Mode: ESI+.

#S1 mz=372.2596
strong (>30%): 133.086 [C6H13O3+] 89.059 [C4H9O2+] 327.200 [C14H31O8+ loss of C2H7N]
medium (5-30%): 177.111 [C8H17O4+] 239.149 [C10H23O6+] 283.140 340.148 130.087 84.080 354.165 283.175 [C12H27O7+ loss of C4H11NO] 101.060 [C5H9O2+] 354.105 328.165
What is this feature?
Ion C16H38NO8+, likely [M+NH4]+ of C16H34O8; structure open. Class: Organooxygen compounds. (p = 0.82). Observed at 2.6 min.
Structure candidates for C16H34O8 [M+NH4]+, most likely first: 0.30 CCOCCOCCOCCOCCOCCOCCOCCO; 0.05 CCC(O)COCCOCCOCCOCCOCCOCCO; 0.65 other

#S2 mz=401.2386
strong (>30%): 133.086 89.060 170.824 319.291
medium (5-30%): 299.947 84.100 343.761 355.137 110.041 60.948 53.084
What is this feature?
Ion formula C17H37O10+; adduct and structure open. A better scan would help confirm this. Observed at 3.0 min.

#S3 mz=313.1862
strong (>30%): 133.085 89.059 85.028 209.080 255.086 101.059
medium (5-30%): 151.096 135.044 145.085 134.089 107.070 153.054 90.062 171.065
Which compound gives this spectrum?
Tentative formulas, best first: C13H29O8+ (score 0.56, explains 69%). If right, neutral C13H28O8, [M+H]+. Assuming C13H29O8+: peaks explained: 171.065 C8H11O4+, 153.054 C8H9O3+, 151.096 C6H15O4+, 145.085 C7H13O3+, 135.044 C8H7O2+, 133.085 C6H13O3+, 107.070 C4H11O3+, 101.059 C5H9O2+, 89.059 C4H9O2+, 85.028 C4H5O2+. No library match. Observed at 2.4 min.

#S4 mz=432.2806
strong (>30%): 133.085 [C6H13O3+ (piece *CCOCCOCCO)] 89.059 [C4H9O2+ (piece *CCOCCO)]
medium (5-30%): 177.112 [C8H17O4+ (piece *CCOCCOCCOCCO)] 107.070 [C4H11O3+ (piece *OCCOCCO)]
weak (<5%): 87.044 [C4H7O2+] 415.253 131.070 175.075 221.138 151.096
Annotation?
[M+NH4]+ of C18H38O10, probably Nonaethylene glycol, OCCOCCOCCOCCOCCOCCOCCOCCOCCO. Class: Organooxygen compounds. (p = 0.88). Observed at 3.1 min.
Structure candidates for C18H38O10 [M+NH4]+, most likely first: 0.88 Nonaethylene glycol, OCCOCCOCCOCCOCCOCCOCCOCCOCCO; 0.12 other

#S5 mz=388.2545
strong (>30%): 133.085 [C6H13O3+] 89.059 [C4H9O2+] 172.096 [C8H14NO3+] 195.076
medium (5-30%): 226.797
Best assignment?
Best ion formula, uncertain: C16H38NO9+. (p = 0.81). Observed at 2.8 min.

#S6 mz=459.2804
strong (>30%): 89.059 [C4H9O2+] 133.086 [C6H13O3+]
medium (5-30%): 177.111 [C8H17O4+] 107.070 [C4H11O3+] 87.044 [C4H7O2+]
weak (<5%): 131.070 443.055
Annotation?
[M+H]+ of C20H42O11; best candidate, uncertain: decaethylene glycol, OCCOCCOCCOCCOCCOCCOCCOCCOCCOCCO. (p = 0.70). Observed at 3.3 min.
Structure candidates for C20H42O11 [M+H]+, most likely first: 0.70 decaethylene glycol, OCCOCCOCCOCCOCCOCCOCCOCCOCCOCCO; 0.30 other

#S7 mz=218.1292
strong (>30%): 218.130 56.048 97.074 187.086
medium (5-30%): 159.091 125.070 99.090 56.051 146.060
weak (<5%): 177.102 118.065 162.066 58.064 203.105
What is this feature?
Losses from the precursor: CH5N to 187.086. By mass alone: 159.091 C10H11N2+, 125.070 C6H9N2O+. Commonly read as 159.091 (tryptophan immonium), though other structures fit. No formula scored well. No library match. Observed at 2.1 min.

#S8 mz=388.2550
strong (>30%): 133.085 [C6H13O3+ (piece *CCOCCOCCO)] 89.059 [C4H9O2+ (piece *CCOCCO)]
medium (5-30%): 177.111 [C8H17O4+ (piece *CCOCCOCCOCCO)] 371.226 [C16H35O9+ loss of NH3] 107.070 [C4H11O3+ (piece *OCCOCCO)]
weak (<5%): 327.200 283.175 87.043 131.070 151.096 221.138 239.149
Which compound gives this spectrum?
[M+NH4]+ of C16H34O9, probably Octaethylene glycol, OCCOCCOCCOCCOCCOCCOCCOCCO. Class: Organooxygen compounds. (p = 0.89). Observed at 3.2 min.
Structure candidates for C16H34O9 [M+NH4]+, most likely first: 0.89 Octaethylene glycol, OCCOCCOCCOCCOCCOCCOCCOCCO; 0.11 other

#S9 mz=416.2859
strong (>30%): 152.143 [C10H18N+] 153.146 133.085 [C6H13O3+] 89.059 [C4H9O2+]
medium (5-30%): 134.089 210.123 135.116 [C10H15+] 177.111 [C8H17O4+] 372.231 178.115 399.160 90.063 304.149 86.096
Identity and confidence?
Best ion formula, uncertain: C18H42NO9+. A better scan would help confirm this. (p = 0.83). Observed at 3.2 min.

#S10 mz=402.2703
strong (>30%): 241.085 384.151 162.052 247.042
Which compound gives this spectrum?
Best ion formula, uncertain: C17H40NO9+. A better scan would help confirm this. Observed at 2.7 min.

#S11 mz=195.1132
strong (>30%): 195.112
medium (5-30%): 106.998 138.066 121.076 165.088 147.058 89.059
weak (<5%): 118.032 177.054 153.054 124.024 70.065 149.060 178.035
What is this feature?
Ion C10H15N2O2+, likely [M+H]+ of C10H14N2O2; structure open. Observed at 2.1 min.

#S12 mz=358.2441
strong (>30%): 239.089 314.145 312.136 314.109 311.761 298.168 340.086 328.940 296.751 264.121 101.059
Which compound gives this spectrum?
Best ion formula, uncertain: C15H36NO8+. A better scan would help confirm this. Observed at 2.4 min.

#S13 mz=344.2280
strong (>30%): 133.085 [C6H13O3+] 89.059 [C4H9O2+] 85.028 [C4H5O2+] 165.091 [C10H13O2+]
medium (5-30%): 183.101 [C10H15O3+] 327.198 177.111 [C8H17O4+] 147.079 [C10H11O+] 109.064 [C7H9O+] 153.065 267.121 144.101 157.048 [C7H9O4+] 107.070 [C4H11O3+]
What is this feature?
[M+NH4]+ of C14H30O8; best candidate, uncertain: heptaethylene glycol, OCCOCCOCCOCCOCCOCCOCCO. (p = 0.58). Observed at 2.5 min.
Structure candidates for C14H30O8 [M+NH4]+, most likely first: 0.58 heptaethylene glycol, OCCOCCOCCOCCOCCOCCOCCO; 0.42 other

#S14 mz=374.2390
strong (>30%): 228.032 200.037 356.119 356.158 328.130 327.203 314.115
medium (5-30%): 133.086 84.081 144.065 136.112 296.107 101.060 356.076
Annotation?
Ion formula C15H36NO9+; adduct and structure open. A better scan would help confirm this. Observed at 2.8 min.

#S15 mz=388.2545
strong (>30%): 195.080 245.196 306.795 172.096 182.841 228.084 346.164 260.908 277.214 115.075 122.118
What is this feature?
Ion formula C16H38NO9+; adduct and structure open. A better scan would help confirm this. Observed at 2.9 min.

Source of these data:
Source given for the study: environmental samples
Mass spectrometer: LTQ Orbitrap Elite
Run details: method: LC-MS/MS positive mode, LTQ Orbitrap Elite; setting: river water (Tijuana River); latitude and longitude as deposited: 32.55 N, 117.08 W; material: seawater or river water; site: Tijuana River; extract: PPL solid-phase extraction
Data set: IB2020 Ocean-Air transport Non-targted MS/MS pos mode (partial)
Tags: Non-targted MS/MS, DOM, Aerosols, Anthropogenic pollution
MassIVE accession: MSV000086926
